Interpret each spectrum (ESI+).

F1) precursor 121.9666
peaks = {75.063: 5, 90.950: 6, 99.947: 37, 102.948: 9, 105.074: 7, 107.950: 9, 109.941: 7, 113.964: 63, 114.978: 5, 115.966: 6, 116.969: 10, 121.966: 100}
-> Reads as inorganic or metal-containing ion. tR 34 s.

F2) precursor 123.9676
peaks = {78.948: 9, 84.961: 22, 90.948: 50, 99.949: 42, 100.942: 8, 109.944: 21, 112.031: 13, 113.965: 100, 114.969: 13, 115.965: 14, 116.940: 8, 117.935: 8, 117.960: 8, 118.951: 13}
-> Reads as inorganic or metal-containing ion. tR 41 s.

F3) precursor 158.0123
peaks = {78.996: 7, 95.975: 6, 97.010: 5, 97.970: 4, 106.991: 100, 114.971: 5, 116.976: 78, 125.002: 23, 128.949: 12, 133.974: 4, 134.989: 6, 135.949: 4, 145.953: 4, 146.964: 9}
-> Reads as inorganic or metal-containing ion. tR 89 s.

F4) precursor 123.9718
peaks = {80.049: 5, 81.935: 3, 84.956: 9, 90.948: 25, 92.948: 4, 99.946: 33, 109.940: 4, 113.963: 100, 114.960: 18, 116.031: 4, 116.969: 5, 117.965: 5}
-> Reads as inorganic or metal-containing ion. tR 148 s.

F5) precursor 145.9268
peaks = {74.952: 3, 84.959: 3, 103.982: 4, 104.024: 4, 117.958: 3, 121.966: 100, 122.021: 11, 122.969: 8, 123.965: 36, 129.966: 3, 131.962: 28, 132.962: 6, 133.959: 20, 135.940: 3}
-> Reads as inorganic or metal-containing ion. tR 60 s.

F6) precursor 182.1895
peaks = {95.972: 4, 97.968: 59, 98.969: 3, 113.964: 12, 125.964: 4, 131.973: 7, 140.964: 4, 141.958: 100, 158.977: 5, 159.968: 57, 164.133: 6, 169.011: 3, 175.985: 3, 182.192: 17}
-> Ion formula probably C12H24N+. The call may need more than this one scan. Much of the strong signal is not assigned to this ion. tR 177 s.

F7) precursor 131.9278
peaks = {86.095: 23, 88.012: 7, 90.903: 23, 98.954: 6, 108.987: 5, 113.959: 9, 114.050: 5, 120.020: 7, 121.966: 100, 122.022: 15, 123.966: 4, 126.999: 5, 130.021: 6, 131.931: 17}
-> Reads as inorganic or metal-containing ion. tR 183 s.

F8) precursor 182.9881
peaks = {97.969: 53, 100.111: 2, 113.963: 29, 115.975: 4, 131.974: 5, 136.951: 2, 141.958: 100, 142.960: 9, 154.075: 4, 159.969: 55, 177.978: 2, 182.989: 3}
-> Reads as inorganic or metal-containing ion. tR 175 s.

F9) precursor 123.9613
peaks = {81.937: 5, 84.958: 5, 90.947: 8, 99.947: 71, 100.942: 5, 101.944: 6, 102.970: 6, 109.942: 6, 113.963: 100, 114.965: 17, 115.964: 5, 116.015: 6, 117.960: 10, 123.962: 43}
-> Reads as inorganic or metal-containing ion. tR 117 s.

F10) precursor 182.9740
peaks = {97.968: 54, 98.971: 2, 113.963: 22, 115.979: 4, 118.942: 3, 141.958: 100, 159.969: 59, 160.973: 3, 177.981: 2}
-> Reads as inorganic or metal-containing ion. tR 52 s.

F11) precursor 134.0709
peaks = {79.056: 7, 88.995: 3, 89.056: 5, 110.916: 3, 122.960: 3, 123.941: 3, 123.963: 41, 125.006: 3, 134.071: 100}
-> Ion formula probably C7H8N3+. A better scan would help confirm this. tR 141 s.

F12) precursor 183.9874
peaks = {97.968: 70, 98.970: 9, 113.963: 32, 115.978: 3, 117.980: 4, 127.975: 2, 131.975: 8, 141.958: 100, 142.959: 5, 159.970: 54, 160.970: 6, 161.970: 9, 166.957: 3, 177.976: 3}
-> Reads as inorganic or metal-containing ion. tR 109 s.

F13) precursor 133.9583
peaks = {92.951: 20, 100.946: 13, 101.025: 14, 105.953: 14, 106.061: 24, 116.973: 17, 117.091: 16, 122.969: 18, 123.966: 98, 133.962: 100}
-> Reads as inorganic or metal-containing ion. tR 134 s.

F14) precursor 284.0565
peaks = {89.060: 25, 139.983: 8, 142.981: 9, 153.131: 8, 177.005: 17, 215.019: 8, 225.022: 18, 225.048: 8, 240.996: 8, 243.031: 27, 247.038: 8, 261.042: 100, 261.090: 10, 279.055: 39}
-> No formula scored well. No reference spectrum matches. tR 187 s.

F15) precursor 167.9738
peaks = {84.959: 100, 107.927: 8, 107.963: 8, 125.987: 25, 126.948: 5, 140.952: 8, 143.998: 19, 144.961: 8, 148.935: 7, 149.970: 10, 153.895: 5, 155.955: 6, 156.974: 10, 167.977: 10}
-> Reads as inorganic or metal-containing ion. tR 119 s.

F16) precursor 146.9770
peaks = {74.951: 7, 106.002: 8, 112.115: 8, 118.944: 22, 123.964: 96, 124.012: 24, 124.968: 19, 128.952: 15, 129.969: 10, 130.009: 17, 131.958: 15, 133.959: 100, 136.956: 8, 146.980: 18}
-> Reads as inorganic or metal-containing ion. tR 92 s.

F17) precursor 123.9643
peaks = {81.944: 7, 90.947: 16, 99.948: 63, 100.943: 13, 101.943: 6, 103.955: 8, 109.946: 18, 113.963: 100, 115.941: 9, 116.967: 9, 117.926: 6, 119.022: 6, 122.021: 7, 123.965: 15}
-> Reads as inorganic or metal-containing ion. tR 133 s.

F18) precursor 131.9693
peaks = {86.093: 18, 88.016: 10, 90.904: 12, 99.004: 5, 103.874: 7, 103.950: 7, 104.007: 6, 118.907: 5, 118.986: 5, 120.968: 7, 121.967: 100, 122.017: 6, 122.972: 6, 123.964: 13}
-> Reads as inorganic or metal-containing ion. A better scan would help confirm this. tR 166 s.

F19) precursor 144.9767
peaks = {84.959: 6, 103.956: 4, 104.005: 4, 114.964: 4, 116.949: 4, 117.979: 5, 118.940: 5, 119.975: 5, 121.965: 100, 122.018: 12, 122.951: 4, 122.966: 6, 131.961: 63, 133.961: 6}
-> Reads as inorganic or metal-containing ion. tR 46 s.

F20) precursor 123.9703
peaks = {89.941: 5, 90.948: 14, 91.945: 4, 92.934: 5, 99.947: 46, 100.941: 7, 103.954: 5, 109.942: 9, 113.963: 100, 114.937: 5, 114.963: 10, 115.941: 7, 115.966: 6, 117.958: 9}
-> Reads as inorganic or metal-containing ion. tR 152 s.

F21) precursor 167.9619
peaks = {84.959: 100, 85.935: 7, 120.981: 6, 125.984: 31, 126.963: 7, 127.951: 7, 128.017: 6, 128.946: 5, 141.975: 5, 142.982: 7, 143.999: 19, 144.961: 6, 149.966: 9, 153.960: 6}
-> Reads as inorganic or metal-containing ion. tR 85 s.

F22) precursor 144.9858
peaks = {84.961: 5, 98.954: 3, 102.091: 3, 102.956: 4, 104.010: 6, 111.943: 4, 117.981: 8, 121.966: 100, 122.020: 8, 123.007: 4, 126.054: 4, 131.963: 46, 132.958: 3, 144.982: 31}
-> Ion formula probably C5H2N2NaS+. Much of the strong signal is not assigned to this ion. tR 65 s.

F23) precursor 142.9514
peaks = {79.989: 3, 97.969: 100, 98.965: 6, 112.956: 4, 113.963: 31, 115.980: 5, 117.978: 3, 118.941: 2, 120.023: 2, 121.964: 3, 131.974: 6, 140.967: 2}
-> Reads as inorganic or metal-containing ion. tR 93 s.

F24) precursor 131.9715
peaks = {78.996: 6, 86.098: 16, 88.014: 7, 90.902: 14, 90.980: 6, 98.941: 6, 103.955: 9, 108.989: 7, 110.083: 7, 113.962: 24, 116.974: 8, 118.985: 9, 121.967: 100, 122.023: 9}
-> Reads as inorganic or metal-containing ion. tR 159 s.

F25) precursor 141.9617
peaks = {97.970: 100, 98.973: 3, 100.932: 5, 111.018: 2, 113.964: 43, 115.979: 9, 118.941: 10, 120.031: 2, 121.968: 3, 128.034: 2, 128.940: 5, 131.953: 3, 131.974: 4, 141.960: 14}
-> Reads as inorganic or metal-containing ion. tR 125 s.

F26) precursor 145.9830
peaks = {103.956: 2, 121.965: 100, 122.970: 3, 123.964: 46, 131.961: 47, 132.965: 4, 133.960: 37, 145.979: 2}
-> Reads as inorganic or metal-containing ion. tR 189 s.

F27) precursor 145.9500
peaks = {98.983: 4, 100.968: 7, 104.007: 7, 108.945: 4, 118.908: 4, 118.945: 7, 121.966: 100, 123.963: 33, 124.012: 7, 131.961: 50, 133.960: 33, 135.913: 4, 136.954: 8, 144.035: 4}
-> Reads as inorganic or metal-containing ion. tR 91 s.

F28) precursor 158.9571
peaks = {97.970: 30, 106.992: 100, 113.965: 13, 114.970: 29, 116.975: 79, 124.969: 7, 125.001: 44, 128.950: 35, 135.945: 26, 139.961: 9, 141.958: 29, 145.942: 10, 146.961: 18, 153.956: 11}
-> Reads as inorganic or metal-containing ion. tR 44 s.

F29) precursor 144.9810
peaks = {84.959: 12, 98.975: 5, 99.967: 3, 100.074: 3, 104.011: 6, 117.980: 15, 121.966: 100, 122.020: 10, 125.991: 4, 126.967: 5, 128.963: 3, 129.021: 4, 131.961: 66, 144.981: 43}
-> Reads as inorganic or metal-containing ion. A better scan would help confirm this. tR 67 s.

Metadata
Acquired on: maXis
Study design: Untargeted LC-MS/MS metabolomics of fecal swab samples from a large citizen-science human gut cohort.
Sample: run type: blank
Title: AmericanGut3K dataset
Tags: Fecal
